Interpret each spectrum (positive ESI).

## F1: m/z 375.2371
81.0700   10 (C6H9+)
85.0650   7 (C5H9O+)
95.0855   17 (C7H11+)
99.0805   7 (C6H11O+)
107.0854   22 (C8H11+)
121.1010   37 (C9H13+)
125.0958   49 (C8H13O+)
135.1168   8 (C10H15+)
137.1317   18 (C10H17+)
149.1321   7 (C11H17+)
177.1634   100 (C13H21+ loss of C6H14O7)
195.1739   46 (C13H23O+ loss of C6H12O6)
213.1841   35 (C13H25O2+ loss of C6H10O5)
Call: Tentatively Tsangane L 3-glucoside, CC1=C(CCC(C)O)C(C)(C)CC(OC2OC(CO)C(O)C(O)C2O)C1 or a related isomer (C19H34O7, [M+H]+). Class: Prenol lipids. (p = 0.64).
Structure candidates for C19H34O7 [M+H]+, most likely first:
  33% Tsangane L 3-glucoside, CC1=C(CCC(C)O)C(C)(C)CC(OC2OC(CO)C(O)C(O)C2O)C1
  12% CC1=C(CCC(C)OC2OC(CO)C(O)C(O)C2O)C(C)(C)CC(O)C1
  55% not listed

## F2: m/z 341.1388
79.0217   40
137.0601   100 (C8H9O2+)
175.0760   32 (C11H11O2+ loss of C9H10O3)
311.1273   39 (C19H19O4+ loss of CH2O)
Call: The ion is C20H21O5+. This scan alone may not settle the call. (p = 0.95).
Structure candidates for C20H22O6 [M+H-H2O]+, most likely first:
  30% pinoresinol, COc1cc(C2OCC3C(c4ccc(O)c(OC)c4)OCC23)ccc1O
  7% Dehydrodiconiferyl alcohol, COc1cc(C2Oc3c(OC)cc(C=CCO)cc3C2CO)ccc1O
  63% not listed

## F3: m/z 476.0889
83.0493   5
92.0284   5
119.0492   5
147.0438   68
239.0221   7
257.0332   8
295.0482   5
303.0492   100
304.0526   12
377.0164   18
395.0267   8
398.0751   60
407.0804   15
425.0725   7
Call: Ranked ion formulas (unconfirmed): C19H23KN3O7S+ (72% of fragment height). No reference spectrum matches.

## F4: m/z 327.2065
98.9843   2
110.0961   4 (C7H12N+)
174.0911   10 (C11H12NO+ loss of C9H15NO)
309.1958   5 (C20H25N2O+ loss of H2O)
327.2064   100 (C20H27N2O2+ (precursor))
Call: C20H27N2O2+; most likely C20H26N2O2 as [M+H]+. No structure assigned. (p = 0.88).
Structure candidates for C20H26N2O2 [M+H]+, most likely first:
  46% Iboxygaine, COc1ccc2[nH]c3c(c2c1)CCN1CC2CC3C1C(C(C)O)C2
  5% 3R/S-Hydroxytabernanthine, CCC1CC2CC3c4[nH]c5cc(OC)ccc5c4CCN(C2O)C13
  49% not listed

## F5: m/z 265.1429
62.0190   100
145.0646   73 (C10H9O+ loss of C5H12O3)
147.0799   17 (C10H11O+ loss of C5H10O3)
159.0802   33 (C11H11O+ loss of C4H10O3)
163.0751   60 (C10H11O2+ loss of C5H10O2)
173.0594   15
179.9537   20
191.0698   50 (C11H11O3+ loss of C4H10O)
201.1271   30 (C14H17O+ loss of CH2O2 + H2O)
211.1113   21 (C15H15O+ loss of 3 H2O)
223.9431   50
229.1216   33 (C15H17O2+ loss of 2 H2O)
241.9534   16
247.1325   38 (C15H19O3+ loss of H2O)
Call: C15H21O4+; most likely C15H20O4 as [M+H]+. No structure assigned. (p = 0.93).

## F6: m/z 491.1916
92.0292   33
149.0964   24 (C10H13O+)
163.0391   100 (C9H7O3+)
177.0551   22 (C10H9O3+)
Call: Ion formula probably C25H31O10+. Another ion of the same compound would help confirm this. (p = 0.85).

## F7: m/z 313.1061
222.0666   15 (C15H10O2+•)
235.0905   14
265.0854   80 (C17H13O3+ loss of CH4O2)
283.0966   37 (C17H15O4+ loss of CH2O)
295.0959   100 (C18H15O4+ loss of H2O)
Call: C18H17O5+; most likely C18H16O5 as [M+H]+. No structure assigned. (p = 0.82).

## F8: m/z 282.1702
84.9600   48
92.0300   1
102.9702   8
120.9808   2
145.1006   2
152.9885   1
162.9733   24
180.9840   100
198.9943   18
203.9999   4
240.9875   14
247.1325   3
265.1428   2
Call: Ion formula probably C15H24NO4+. Another ion of the same compound would help confirm this. Some main peaks are unassigned, so the spectrum may be mixed.

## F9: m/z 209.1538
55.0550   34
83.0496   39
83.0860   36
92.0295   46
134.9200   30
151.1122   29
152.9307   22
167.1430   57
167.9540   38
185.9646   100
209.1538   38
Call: Ion formula probably C13H21O2+. Some main peaks are unassigned, so the spectrum may be mixed.

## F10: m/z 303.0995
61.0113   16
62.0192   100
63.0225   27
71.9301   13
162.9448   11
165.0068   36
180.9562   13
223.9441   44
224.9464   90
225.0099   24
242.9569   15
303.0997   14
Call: The ion is C15H20KO4+. Another ion of the same compound would help confirm this. Some main peaks are unassigned, so the spectrum may be mixed.

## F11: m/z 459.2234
92.0298   23
145.1012   23 (C11H13+)
159.1171   30 (C12H15+)
173.1332   28 (C13H17+)
177.1286   19
201.1276   52 (C14H17O+)
205.1230   19 (C13H17O2+)
219.1381   20 (C14H19O2+)
233.1544   42 (C15H21O2+)
247.1333   19 (C15H19O3+)
261.1493   34 (C16H21O3+ loss of C6H14O7)
279.1604   56
297.1702   100 (C16H25O5+ loss of C6H10O5)
Call: Ion formula probably C22H35O10+. (p = 0.51).

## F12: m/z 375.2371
177.1634   10 (C13H21+ loss of C6H14O7)
195.1741   15 (C13H23O+ loss of C6H12O6)
213.1845   16 (C13H25O2+ loss of C6H10O5)
246.1026   32
247.1055   4
375.2371   100 (C19H35O7+ (precursor))
Call: The ion is C19H35O7+. (p = 0.97).
Structure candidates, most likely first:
  30% CC1=C(CCC(C)OC2OC(CO)C(O)C(O)C2O)C(C)(C)CC(O)C1 as [M+H]+
  8% CC(CCC1C(C)CC(=O)CC1(C)C)OC1OC(CO)C(O)C(O)C1O as [M+H]+
  7% iso-dihydrodendranthemoside A, CC(O)CCC1(O)C(C)CC(OC2OC(CO)C(O)C(O)C2O)CC1(C)C as [M+H-H2O]+
  6% CC(O)CCC1C(COC2OC(CO)C(O)C(O)C2O)CC(O)CC1(C)C as [M+H-H2O]+
  3% CC1CC(O)CC(C)(C)C1CCC(O)COC1OC(CO)C(O)C(O)C1O as [M+H-H2O]+
  46% not listed

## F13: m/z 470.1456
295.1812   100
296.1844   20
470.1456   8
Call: The ion is C24H24NO9+. This scan alone may not settle the call. Some main peaks are unassigned, so the spectrum may be mixed.

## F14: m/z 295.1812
56.0504   5 (C3H6N+)
82.0657   8 (C5H8N+)
106.0654   2
108.0809   3
134.0966   2
144.0810   2
174.0916   2
223.1232   13 (C15H15N2+ loss of C4H8O)
234.1287   2
241.1339   100 (C15H17N2O+ loss of C4H6)
249.1392   5 (C17H17N2+ loss of C2H6O)
267.1496   42 (C17H19N2O+ loss of C2H4)
277.1718   2
295.1811   97 (C19H23N2O+ (precursor))
Call: The ion is C19H23N2O+. This scan alone may not settle the call. (p = 0.96).
Structure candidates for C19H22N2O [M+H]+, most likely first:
  32% cinchonine, C=CC1CN2CCC1CC2C(O)c1ccnc2ccccc12
  68% not listed

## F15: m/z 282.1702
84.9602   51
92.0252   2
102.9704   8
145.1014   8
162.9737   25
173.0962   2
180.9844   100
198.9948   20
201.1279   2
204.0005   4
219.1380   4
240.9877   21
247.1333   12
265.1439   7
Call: Ion formula probably C15H24NO4+. Another ion of the same compound would help confirm this. Some main peaks are unassigned, so the spectrum may be mixed.

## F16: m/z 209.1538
55.0551   51 (C4H7+ loss of C9H14O2)
79.0219   23
83.0497   54 (C5H7O+ loss of C8H14O)
83.0861   44 (C6H11+ loss of C7H10O2)
84.9602   18
97.1016   20 (C7H13+ loss of C6H8O2)
107.0857   22 (C8H11+ loss of C5H10O2)
109.1013   21 (C8H13+ loss of C5H8O2)
125.0965   20 (C8H13O+ loss of C5H8O)
134.9202   33
151.1120   73 (C10H15O+ loss of C3H6O)
167.1435   100 (C11H19O+ loss of C2H2O)
185.9645   79
209.1541   41 (C13H21O2+ (precursor))
Call: Ion formula probably C13H21O2+. (p = 0.66).

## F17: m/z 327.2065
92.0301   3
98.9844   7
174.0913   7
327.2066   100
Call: C20H27N2O2+; most likely C20H26N2O2 as [M+H]+. No structure assigned.

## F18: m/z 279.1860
221.1075   3
223.1230   99 (C15H15N2+ loss of C4H8)
251.1544   100 (C17H19N2+ loss of C2H4)
279.1857   91 (C19H23N2+ (precursor))
Call: Ion formula probably C19H23N2+. (p = 0.81).

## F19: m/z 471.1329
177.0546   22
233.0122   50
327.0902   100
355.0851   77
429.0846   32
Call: Ranked ion formulas (unconfirmed): C21H27O10S+ (100% of fragment height). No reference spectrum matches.

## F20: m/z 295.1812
56.0503   4 (C3H6N+)
82.0658   6 (C5H8N+)
223.1236   12 (C15H15N2+ loss of C4H8O)
241.1339   84 (C15H17N2O+ loss of C4H6)
249.1392   2
267.1495   34 (C17H19N2O+ loss of C2H4)
277.1719   2
295.1811   100 (C19H23N2O+ (precursor))
Call: The ion is C19H23N2O+. This scan alone may not settle the call. (p = 0.95).
Structure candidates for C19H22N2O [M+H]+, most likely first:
  32% cinchonine, C=CC1CN2CCC1CC2C(O)c1ccnc2ccccc12
  68% not listed

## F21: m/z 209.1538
55.0549   36 (C4H7+ loss of C9H14O2)
83.0495   42 (C5H7O+ loss of C8H14O)
83.0858   33 (C6H11+ loss of C7H10O2)
84.9602   28
92.0261   23 (C6H4O+•)
134.9193   23
151.1116   53 (C10H15O+ loss of C3H6O)
167.1426   69 (C11H19O+ loss of C2H2O)
167.9537   21
185.9641   100
209.1535   60 (C13H21O2+ (precursor))
Call: Ion formula probably C13H21O2+. (p = 0.66).

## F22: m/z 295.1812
56.0504   4 (C3H6N+)
82.0657   7 (C5H8N+)
108.0808   2
134.0970   2
217.0889   2
223.1233   11 (C15H15N2+ loss of C4H8O)
234.1286   2
240.1388   2
241.1339   100 (C15H17N2O+ loss of C4H6)
246.1290   2
249.1391   5 (C17H17N2+ loss of C2H6O)
267.1496   40 (C17H19N2O+ loss of C2H4)
277.1707   2
295.1811   100 (C19H23N2O+ (precursor))
Call: The ion is C19H23N2O+. This scan alone may not settle the call. (p = 0.94).
Structure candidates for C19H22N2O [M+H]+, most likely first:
  29% cinchonine, C=CC1CN2CCC1CC2C(O)c1ccnc2ccccc12
  71% not listed

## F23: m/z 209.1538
55.0549   36 (C4H7+ loss of C9H14O2)
79.0217   22
83.0497   62 (C5H7O+ loss of C8H14O)
83.0861   41 (C6H11+ loss of C7H10O2)
84.9601   22
107.0857   22 (C8H11+ loss of C5H10O2)
109.1012   18 (C8H13+ loss of C5H8O2)
134.9197   23
151.1120   51 (C10H15O+ loss of C3H6O)
152.9312   15
167.1433   100 (C11H19O+ loss of C2H2O)
185.9642   70
187.0021   27
209.1533   39 (C13H21O2+ (precursor))
Call: Ion formula probably C13H21O2+. (p = 0.66).

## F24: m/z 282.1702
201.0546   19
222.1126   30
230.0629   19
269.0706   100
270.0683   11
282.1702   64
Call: Ion formula probably C15H24NO4+. Another ion of the same compound would help confirm this. Some main peaks are unassigned, so the spectrum may be mixed.

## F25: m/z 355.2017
92.0294   2
110.0965   2 (C7H12N+)
152.1066   2 (C9H14NO+)
283.1441   2 (C17H19N2O2+ loss of C4H8O)
355.2016   100 (C21H27N2O3+ (precursor))
Call: Ion formula probably C21H27N2O3+. (p = 0.81).

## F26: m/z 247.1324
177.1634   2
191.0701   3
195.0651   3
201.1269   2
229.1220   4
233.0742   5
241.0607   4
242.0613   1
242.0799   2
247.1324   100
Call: Ion formula probably C15H19O3+.

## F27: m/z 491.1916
145.0286   7 (C9H5O2+)
163.0394   100 (C9H7O3+)
177.0555   9 (C10H9O3+)
325.0937   8
Call: Ion formula probably C25H31O10+. Another ion of the same compound would help confirm this. (p = 0.84).

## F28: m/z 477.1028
92.0270   4
287.0547   100 (C15H11O6+ loss of C7H10O6)
301.0701   4
477.1023   11 (C22H21O12+ (precursor))
Call: Tentatively Scutellarin methylester, COC(=O)C1OC(Oc2cc3oc(-c4ccc(O)cc4)cc(=O)c3c(O)c2O)C(O)C(O)C1O or a related isomer (C22H20O12, [M+H]+). (p = 0.54).
Structure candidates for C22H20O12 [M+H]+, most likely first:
  8% Scutellarin methylester, COC(=O)C1OC(Oc2cc3oc(-c4ccc(O)cc4)cc(=O)c3c(O)c2O)C(O)C(O)C1O
  5% Cc1c(OC2OC(C(=O)O)C(O)C(O)C2O)c(O)c(O)c2c(=O)cc(-c3ccc(O)cc3)oc12
  5% Cc1cc(O)ccc1-c1cc(=O)c2c(O)c(O)c(OC3OC(C(=O)O)C(O)C(O)C3O)cc2o1
  4% Cc1c(-c2ccc(O)cc2)oc2cc(OC3OC(C(=O)O)C(O)C(O)C3O)c(O)c(O)c2c1=O
  78% not listed

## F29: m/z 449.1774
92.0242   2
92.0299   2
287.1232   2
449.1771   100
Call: The ion is C21H30NaO9+. Another ion of the same compound would help confirm this.
